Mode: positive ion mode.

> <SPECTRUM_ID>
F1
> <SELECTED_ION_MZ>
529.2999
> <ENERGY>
27.5
55.0551, 13 "C4H7+"; 67.0549, 29 "C5H7+";
69.0706, 30 "C5H9+"; 79.0547, 27 "C6H7+";
81.0339, 13 "C5H5O+"; 81.0704, 37 "C6H9+";
91.0546, 31 "C7H7+"; 93.0703, 28 "C7H9+";
95.0858, 26 "C7H11+"; 105.0702, 48 "C8H9+";
107.0495, 20 "C7H7O+"; 107.0858, 11 "C8H11+";
117.0699, 13 "C9H9+"; 119.0856, 24 "C9H11+";
131.0855, 12 "C10H11+"; 133.1011, 25 "C10H13+";
275.2001, 27 "C18H27O2+"; 349.2367, 100 "C21H33O4+"
$$$$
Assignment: C27H45O10+; most likely C27H44O10 as [M+H]+. No structure assigned. Estimated probability 0.79.

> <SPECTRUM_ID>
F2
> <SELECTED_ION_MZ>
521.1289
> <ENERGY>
27.5
69.0342, 10 "C4H5O+"; 69.0705, 4 "C5H9+";
81.0340, 11 "C5H5O+"; 81.0704, 4 "C6H9+";
85.0290, 17 "C4H5O2+"; 87.0081, 9 "C3H3O3+";
91.0547, 4; 95.0858, 5 "C7H11+";
97.0288, 6 "C5H5O2+"; 105.0703, 4 "C8H9+";
109.0289, 7 "C6H5O2+"; 119.0492, 5 "C8H7O+";
127.0390, 11 "C6H7O3+"; 147.0441, 18 "C9H7O2+";
153.0182, 100 "C7H5O4+"; 159.0287, 5 "C6H7O5+";
171.0285, 12 "C7H7O5+"; 273.0752, 41 "C15H13O5+"
$$$$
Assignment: [M+H]+ of C24H24O13; a weak lead is O=C(O)CC(=O)OCC1OC(Oc2cc(O)c3c(c2)OC(c2ccc(O)cc2)CC3=O)C(O)C(O)C1O or something close to it. Class: Flavonoids. Estimated probability 0.52.
Candidates for C24H24O13 [M+H]+, with the chance of each: 0.18 O=C(O)CC(=O)OCC1OC(Oc2cc(O)c3c(c2)OC(c2ccc(O)cc2)CC3=O)C(O)C(O)C1O; 0.82 something else

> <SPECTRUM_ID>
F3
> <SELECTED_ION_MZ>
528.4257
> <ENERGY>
27.5
55.0551, 26 "C4H7+"; 57.0343, 15 "C3H5O+";
57.0707, 10 "C4H9+"; 67.0550, 100 "C5H7+";
69.0706, 30 "C5H9+"; 79.0549, 8 "C6H7+";
81.0704, 28 "C6H9+"; 83.0861, 24 "C6H11+";
93.0704, 13 "C7H9+"; 95.0859, 22 "C7H11+";
97.1015, 10 "C7H13+"; 107.0859, 9 "C8H11+";
109.1015, 74 "C8H13+"; 121.1014, 8 "C9H13+";
173.1169, 12 "C9H17O3+"; 229.1432, 37 "C12H21O4+";
339.2889, 36 "C21H39O3+"; 493.3881, 67 "C30H53O5+ (loss of H2O + NH3)"
$$$$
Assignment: Tentative composition C30H58NO6+.

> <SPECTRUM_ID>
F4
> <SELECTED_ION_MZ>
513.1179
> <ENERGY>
27.5
91.0546, 9 "C7H7+"; 119.0493, 25 "C8H7O+";
147.0439, 70 "C9H7O2+"; 237.0543, 26 "C15H9O3+";
251.0700, 14 "C16H11O3+"; 255.0648, 100 "C15H11O4+";
265.0493, 17 "C16H9O4+"; 279.0646, 19 "C17H11O4+";
283.0596, 41 "C16H11O5+"; 297.0746, 9;
305.0446, 11; 307.0595, 11 "C18H11O5+";
323.0537, 10; 333.0391, 15;
351.0496, 38 "C19H11O7+"; 375.0489, 16;
393.0600, 81 "C21H13O8+"; 513.1179, 55 "C29H21O9+ (precursor)"
$$$$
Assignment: C29H21O9+; most likely C29H20O9 as [M+H]+. No structure assigned. Estimated probability 0.85.

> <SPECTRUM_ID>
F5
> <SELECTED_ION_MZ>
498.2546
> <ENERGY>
27.5
67.0549, 19 "C5H7+"; 81.0704, 12 "C6H9+";
83.0497, 21 "C5H7O+"; 93.0703, 13 "C7H9+";
109.1014, 10 "C8H13+"; 111.0443, 62 "C6H7O2+";
111.0808, 17 "C7H11O+"; 121.1013, 16 "C9H13+";
135.1168, 19 "C10H15+"; 145.1011, 17 "C11H13+";
153.1273, 29 "C10H17O+"; 163.1116, 39 "C11H15O+";
173.0960, 9 "C12H13O+"; 181.1221, 46 "C11H17O2+";
191.1064, 35 "C12H15O2+"; 227.1275, 38 "C12H19O4+";
283.1536, 100; 301.1641, 61 "C15H25O6+"
$$$$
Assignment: C21H40NO12+; most likely C21H36O12 as [M+NH4]+. No structure assigned. Estimated probability 0.87.

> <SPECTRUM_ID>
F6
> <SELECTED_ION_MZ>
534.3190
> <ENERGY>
27.5
60.0815, 10 "C3H10N+"; 71.0736, 4;
86.0969, 47 "C5H12N+"; 98.9845, 3;
104.1072, 5 "C5H14NO+"; 124.9998, 34 "C2H6O4P+";
184.0731, 100 "C5H15NO4P+"; 516.3074, 5 "C26H47NO7P+ (loss of H2O)"
$$$$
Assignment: Probably PC 18:2, C26H48NO8P, as [M+H]+. Estimated probability 0.72.

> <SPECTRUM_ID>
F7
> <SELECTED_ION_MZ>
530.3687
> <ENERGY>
27.5
57.0343, 10 "C3H5O+"; 58.0659, 31 "C3H8N+";
59.0737, 13; 60.0816, 10 "C3H10N+";
67.0550, 4 "C5H7+"; 75.0446, 5 "C3H7O2+";
85.0290, 3; 87.0446, 7 "C4H7O2+";
144.1018, 8 "C7H14NO2+"; 162.1120, 5 "C7H16NO3+";
236.1489, 100 "C10H22NO5+"; 430.2789, 13 "C22H40NO7+";
494.3471, 9 "C28H48NO6+ (loss of 2 H2O)"; 512.3578, 21 "C28H50NO7+ (loss of H2O)";
530.3676, 24 "C28H52NO8+ (precursor)"
$$$$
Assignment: Tentatively the lipid LDGTS 18:2;O2 (C28H51NO8, [M+H]+). Estimated probability 0.60.

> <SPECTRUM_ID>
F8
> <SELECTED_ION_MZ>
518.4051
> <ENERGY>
27.5
55.0551, 64 "C4H7+"; 57.0344, 33 "C3H5O+";
57.0707, 55 "C4H9+"; 67.0550, 34 "C5H7+";
69.0706, 23 "C5H9+"; 71.0864, 29 "C5H11+";
81.0704, 36 "C6H9+"; 83.0861, 58 "C6H11+";
95.0858, 34 "C7H11+"; 97.1015, 90 "C7H13+";
107.0860, 27 "C8H11+"; 125.0960, 66 "C8H13O+";
159.0651, 42 "C7H11O4+"; 189.1116, 47 "C9H17O4+";
227.1278, 73 "C12H19O4+"; 245.1379, 59 "C12H21O5+";
313.2736, 100 "C19H37O3+"; 483.3670, 83 "C28H51O6+ (loss of H2O + NH3)"
$$$$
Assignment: Tentative composition C28H56NO7+.

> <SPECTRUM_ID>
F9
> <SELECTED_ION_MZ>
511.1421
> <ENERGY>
27.5
69.0342, 7 "C4H5O+"; 81.0341, 4 "C5H5O+";
81.0705, 4 "C6H9+"; 85.0290, 9 "C4H5O2+";
87.0083, 5 "C3H3O3+"; 95.0859, 4 "C7H11+";
97.0289, 5 "C5H5O2+"; 105.0703, 5 "C8H9+";
107.0858, 9 "C8H11+"; 109.1017, 6 "C8H13+";
121.1012, 5 "C9H13+"; 133.1012, 9 "C10H13+";
163.0388, 5 "C9H7O3+"; 209.1532, 9 "C13H21O2+";
227.1639, 5 "C13H23O3+"; 435.0881, 29;
479.1153, 75 "C20H24NaO12+ (loss of CH4O)"; 511.1417, 100 "C21H28NaO13+ (precursor)"
$$$$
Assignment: Tentative composition C21H28NaO13+. Estimated probability 0.81.

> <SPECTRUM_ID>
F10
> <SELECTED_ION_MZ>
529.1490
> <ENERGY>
27.5
55.0550, 3; 58.0658, 10;
59.0736, 3; 67.0549, 4;
81.0703, 4; 91.0546, 7 "C7H7+";
93.0701, 7 "C7H9+"; 105.0699, 7 "C8H9+";
147.0441, 9 "C9H7O2+"; 175.0388, 6 "C10H7O3+";
215.0334, 4; 236.1486, 26;
237.1526, 8; 243.0272, 6;
271.0230, 100; 289.0345, 10 "C14H9O7+";
391.0800, 38; 409.0906, 8
$$$$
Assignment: Tentative composition C30H25O9+. Estimated probability 0.57.

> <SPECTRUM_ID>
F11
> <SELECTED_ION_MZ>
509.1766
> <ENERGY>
27.5
199.0862, 4; 213.0659, 4 "C12H9N2O2+";
227.0815, 7 "C13H11N2O2+"; 229.0968, 4;
231.0757, 4 "C12H11N2O3+"; 241.0971, 5 "C14H13N2O2+";
255.0760, 10 "C14H11N2O3+"; 255.1124, 6 "C15H15N2O2+";
265.0966, 4 "C16H13N2O2+"; 269.0917, 9 "C15H13N2O3+";
273.0862, 6 "C14H13N2O4+"; 283.1073, 22 "C16H15N2O3+";
287.1019, 3; 293.0918, 7;
301.1173, 5; 311.1023, 38 "C17H15N2O4+";
329.1128, 66 "C17H17N2O5+"; 347.1233, 100 "C17H19N2O6+"
$$$$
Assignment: C23H29N2O11+; most likely C23H28N2O11 as [M+H]+. No structure assigned. Estimated probability 0.75.

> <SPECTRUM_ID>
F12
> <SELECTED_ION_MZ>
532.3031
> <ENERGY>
27.5
60.0816, 10 "C3H10N+"; 86.0970, 48 "C5H12N+";
104.1073, 4; 124.9999, 33 "C2H6O4P+";
184.0732, 100 "C5H15NO4P+"; 532.3031, 8 "C26H47NO8P+ (precursor)"
$$$$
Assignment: Tentatively the lipid PC 18:3 (C26H46NO8P, [M+H]+). Estimated probability 0.51.

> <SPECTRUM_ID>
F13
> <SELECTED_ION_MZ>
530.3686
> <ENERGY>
27.5
57.0343, 11 "C3H5O+"; 58.0659, 30 "C3H8N+";
59.0737, 14; 60.0816, 11 "C3H10N+";
67.0550, 5 "C5H7+"; 75.0445, 4 "C3H7O2+";
79.0548, 4; 81.0705, 5 "C6H9+";
87.0445, 7 "C4H7O2+"; 91.0546, 4 "C7H7+";
144.1019, 8 "C7H14NO2+"; 162.1120, 5 "C7H16NO3+";
236.1489, 100 "C10H22NO5+"; 412.2718, 4;
430.2790, 20 "C22H40NO7+"; 494.3478, 10 "C28H48NO6+ (loss of 2 H2O)";
512.3571, 19 "C28H50NO7+ (loss of H2O)"; 530.3683, 14 "C28H52NO8+ (precursor)"
$$$$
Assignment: Tentatively the lipid LDGTS 18:2;O2 (C28H51NO8, [M+H]+). Estimated probability 0.60.

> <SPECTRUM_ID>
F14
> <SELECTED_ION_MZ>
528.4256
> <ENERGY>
27.5
55.0550, 29 "C4H7+"; 57.0343, 42 "C3H5O+";
57.0707, 64 "C4H9+"; 67.0549, 55 "C5H7+";
69.0706, 28 "C5H9+"; 71.0862, 33 "C5H11+";
79.0547, 41 "C6H7+"; 81.0705, 41 "C6H9+";
91.0545, 17 "C7H7+"; 93.0703, 64 "C7H9+";
95.0858, 37 "C7H11+"; 97.1015, 20 "C7H13+";
107.0858, 41 "C8H11+"; 109.1013, 17 "C8H13+";
135.1167, 62 "C10H15+"; 255.1589, 100 "C14H23O4+";
313.2732, 68 "C19H37O3+"; 493.3886, 85 "C30H53O5+ (loss of H2O + NH3)"
$$$$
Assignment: Tentative composition C30H58NO6+.

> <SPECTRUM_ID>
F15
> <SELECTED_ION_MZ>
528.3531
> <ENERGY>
27.5
57.0343, 8 "C3H5O+"; 58.0660, 32 "C3H8N+";
59.0737, 12; 60.0815, 9 "C3H10N+";
67.0549, 5 "C5H7+"; 75.0447, 6 "C3H7O2+";
79.0549, 5 "C6H7+"; 81.0704, 6 "C6H9+";
91.0545, 5 "C7H7+"; 93.0702, 5 "C7H9+";
144.1019, 5 "C7H14NO2+"; 236.1490, 100 "C10H22NO5+";
430.2790, 18 "C22H40NO7+ (loss of C6H10O)"; 492.3288, 8;
510.3423, 19 "C28H48NO7+ (loss of H2O)"; 528.3545, 17 "C28H50NO8+ (precursor)"
$$$$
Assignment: C28H50NO8+; most likely C28H49NO8 as [M+H]+. No structure assigned. Estimated probability 0.81.

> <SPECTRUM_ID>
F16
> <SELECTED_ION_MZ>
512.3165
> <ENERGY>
27.5
57.0707, 6 "C4H9+"; 70.0658, 5;
79.0547, 4 "C6H7+"; 88.0762, 5;
89.0601, 11; 102.0916, 4;
105.0701, 100 "C8H9+"; 121.0650, 4;
183.1016, 11 "C10H15O3+"; 256.2630, 9;
283.2626, 11; 287.1630, 5;
327.2015, 5
$$$$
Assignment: Tentative composition C34H42NO3+. Estimated probability 0.68.

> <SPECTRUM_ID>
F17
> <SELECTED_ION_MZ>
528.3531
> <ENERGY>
27.5
57.0343, 10 "C3H5O+"; 58.0659, 34 "C3H8N+";
59.0737, 14; 60.0815, 11 "C3H10N+";
67.0549, 6 "C5H7+"; 75.0446, 7 "C3H7O2+";
79.0547, 5 "C6H7+"; 81.0705, 5 "C6H9+";
85.0289, 4; 87.0445, 6 "C4H7O2+";
91.0546, 4; 144.1020, 7 "C7H14NO2+";
162.1126, 5 "C7H16NO3+"; 236.1488, 100 "C10H22NO5+";
430.2792, 13 "C22H40NO7+ (loss of C6H10O)"; 492.3313, 11 "C28H46NO6+ (loss of 2 H2O)";
510.3424, 22 "C28H48NO7+ (loss of H2O)"; 528.3526, 24 "C28H50NO8+ (precursor)"
$$$$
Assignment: C28H50NO8+; most likely C28H49NO8 as [M+H]+. No structure assigned. Estimated probability 0.81.

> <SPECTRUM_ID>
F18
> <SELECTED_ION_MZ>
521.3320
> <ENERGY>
27.5
55.0551, 38 "C4H7+"; 67.0550, 36 "C5H7+";
69.0706, 45 "C5H9+"; 79.0548, 35 "C6H7+";
81.0705, 100 "C6H9+"; 83.0497, 44 "C5H7O+";
93.0704, 68 "C7H9+"; 95.0858, 80 "C7H11+";
97.0650, 26 "C6H9O+"; 105.0701, 31 "C8H9+";
107.0857, 56 "C8H11+"; 109.1016, 45 "C8H13+";
119.0857, 26 "C9H11+"; 121.1014, 46 "C9H13+";
123.1166, 25 "C9H15+"; 149.1322, 37 "C11H17+";
305.2475, 43; 323.2581, 33 "C20H35O3+"
$$$$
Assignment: C26H49O10+; most likely C26H48O10 as [M+H]+. No structure assigned. Estimated probability 0.74.

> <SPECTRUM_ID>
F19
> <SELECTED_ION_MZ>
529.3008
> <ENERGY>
27.5
57.0343, 18 "C3H5O+"; 58.0659, 30;
61.0292, 33 "C2H5O2+"; 67.0549, 33 "C5H7+";
69.0705, 19 "C5H9+"; 79.0549, 25 "C6H7+";
81.0704, 68 "C6H9+"; 85.0289, 25 "C4H5O2+";
91.0546, 26 "C7H7+"; 93.0703, 18 "C7H9+";
105.0701, 26 "C8H9+"; 107.0860, 22 "C8H11+";
109.0651, 19 "C7H9O+"; 119.0854, 21 "C9H11+";
147.1172, 21 "C11H15+"; 236.1493, 100;
275.2003, 25 "C18H27O2+"; 367.2469, 30 "C21H35O5+"
$$$$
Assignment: Composition C27H45O10+; not identified further. Estimated probability 0.95.
Candidates for C27H44O10 [M+H]+, with the chance of each: 0.11 CCC=CCC1C(=O)C=CC1CCCCCCCC(=O)OCC(O)COC1OC(CO)C(O)C(O)C1O; 0.89 something else

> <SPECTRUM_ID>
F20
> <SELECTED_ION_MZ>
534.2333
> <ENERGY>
27.5
81.0339, 7 "C5H5O+"; 85.0290, 8 "C4H5O2+";
91.0547, 7 "C7H7+"; 107.0496, 6 "C7H7O+";
119.0492, 7 "C8H7O+"; 119.0855, 10 "C9H11+";
137.0596, 100 "C8H9O2+"; 145.0284, 19 "C9H5O2+";
147.0439, 11 "C9H7O2+"; 149.0596, 9 "C9H9O2+";
165.0694, 6 "C13H9+"; 177.0544, 30 "C10H9O3+";
211.0761, 6 "C14H11O2+"; 251.1633, 9;
269.1020, 10 "C13H17O6+"; 271.0957, 19;
297.1113, 6; 315.1236, 7 "C18H19O5+"
$$$$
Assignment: [M+NH4]+ of C27H32O10; a weak lead is COc1cc(C(O)C(CO)Oc2ccc(C(O)C(CO)c3ccc(O)c(OC)c3)cc2OC)ccc1O or something close to it. Estimated probability 0.50.

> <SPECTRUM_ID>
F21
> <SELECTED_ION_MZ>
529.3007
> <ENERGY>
27.5
55.0550, 11 "C4H7+"; 67.0549, 22 "C5H7+";
69.0706, 15 "C5H9+"; 79.0548, 17 "C6H7+";
81.0704, 28 "C6H9+"; 91.0546, 17 "C7H7+";
93.0702, 24 "C7H9+"; 95.0859, 17 "C7H11+";
105.0702, 23 "C8H9+"; 107.0858, 15 "C8H11+";
109.0650, 11 "C7H9O+"; 119.0857, 14 "C9H11+";
121.0649, 12 "C8H9O+"; 131.0854, 16 "C10H11+";
133.1011, 17 "C10H13+"; 147.1168, 12 "C11H15+";
275.2002, 49 "C18H27O2+"; 349.2368, 100 "C21H33O4+"
$$$$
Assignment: C27H45O10+; most likely C27H44O10 as [M+H]+. No structure assigned. Estimated probability 0.79.

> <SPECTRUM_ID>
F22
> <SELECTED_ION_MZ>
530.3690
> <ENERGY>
27.5
57.0341, 9 "C3H5O+"; 58.0659, 31 "C3H8N+";
59.0736, 12; 60.0815, 9 "C3H10N+";
67.0548, 3; 79.0545, 5 "C6H7+";
81.0703, 6 "C6H9+"; 85.0288, 6 "C4H5O2+";
87.0446, 3; 91.0545, 3;
92.0867, 3; 144.1016, 6 "C7H14NO2+";
162.1123, 5 "C7H16NO3+"; 236.1489, 100 "C10H22NO5+";
430.2806, 13 "C22H40NO7+"; 494.3480, 11 "C28H48NO6+ (loss of 2 H2O)";
512.3582, 23 "C28H50NO7+ (loss of H2O)"; 530.3674, 15 "C28H52NO8+ (precursor)"
$$$$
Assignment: Tentatively the lipid LDGTS 18:2;O2 (C28H51NO8, [M+H]+). Estimated probability 0.60.

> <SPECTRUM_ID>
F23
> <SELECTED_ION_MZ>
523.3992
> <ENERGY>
27.5
57.0344, 24 "C3H5O+"; 57.0706, 64 "C4H9+";
67.0549, 31 "C5H7+"; 71.0862, 37 "C5H11+";
79.0549, 21 "C6H7+"; 81.0340, 100 "C5H5O+";
81.0703, 43 "C6H9+"; 83.0860, 33 "C6H11+";
85.1017, 22 "C6H13+"; 91.0547, 28 "C7H7+";
95.0496, 25 "C6H7O+"; 95.0860, 35 "C7H11+";
105.0702, 22 "C8H9+"; 193.1223, 26 "C12H17O2+";
267.1585, 52 "C15H23O4+"; 313.2738, 71 "C19H37O3+";
505.3876, 33 "C31H53O5+ (loss of H2O)"; 523.3994, 51 "C31H55O6+ (precursor)"
$$$$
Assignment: C31H55O6+; most likely C31H54O6 as [M+H]+. No structure assigned. Estimated probability 0.82.

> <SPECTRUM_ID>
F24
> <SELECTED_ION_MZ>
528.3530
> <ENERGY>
27.5
57.0343, 10 "C3H5O+"; 58.0660, 32 "C3H8N+";
59.0737, 14; 60.0815, 10 "C3H10N+";
67.0549, 4 "C5H7+"; 75.0446, 5 "C3H7O2+";
79.0549, 5 "C6H7+"; 81.0707, 9 "C6H9+";
87.0446, 5 "C4H7O2+"; 93.0699, 5 "C7H9+";
144.1020, 7 "C7H14NO2+"; 162.1126, 5 "C7H16NO3+";
236.1489, 100 "C10H22NO5+"; 510.3435, 15 "C28H48NO7+ (loss of H2O)";
528.3525, 55 "C28H50NO8+ (precursor)"
$$$$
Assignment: Tentatively the lipid LDGTS 18:3;O2 (C28H49NO8, [M+H]+). Estimated probability 0.70.

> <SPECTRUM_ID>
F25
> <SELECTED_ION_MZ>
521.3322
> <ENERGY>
27.5
55.0551, 34 "C4H7+"; 67.0549, 39 "C5H7+";
69.0705, 38 "C5H9+"; 79.0548, 26 "C6H7+";
81.0704, 100 "C6H9+"; 91.0544, 24 "C7H7+";
93.0703, 68 "C7H9+"; 95.0859, 92 "C7H11+";
105.0702, 25 "C8H9+"; 107.0858, 65 "C8H11+";
109.1015, 59 "C8H13+"; 121.1011, 48 "C9H13+";
123.1167, 28 "C9H15+"; 133.1012, 39 "C10H13+";
135.1171, 24 "C10H15+"; 149.1324, 44 "C11H17+";
305.2462, 49; 323.2568, 29
$$$$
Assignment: C26H49O10+; most likely C26H48O10 as [M+H]+. No structure assigned. Estimated probability 0.75.

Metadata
Study organism: Alsophila spinulosa
MS platform: Q Exactive
Data set: Reference metabolome of Alsophila spinulosa, several tissues, redundant spectra removed
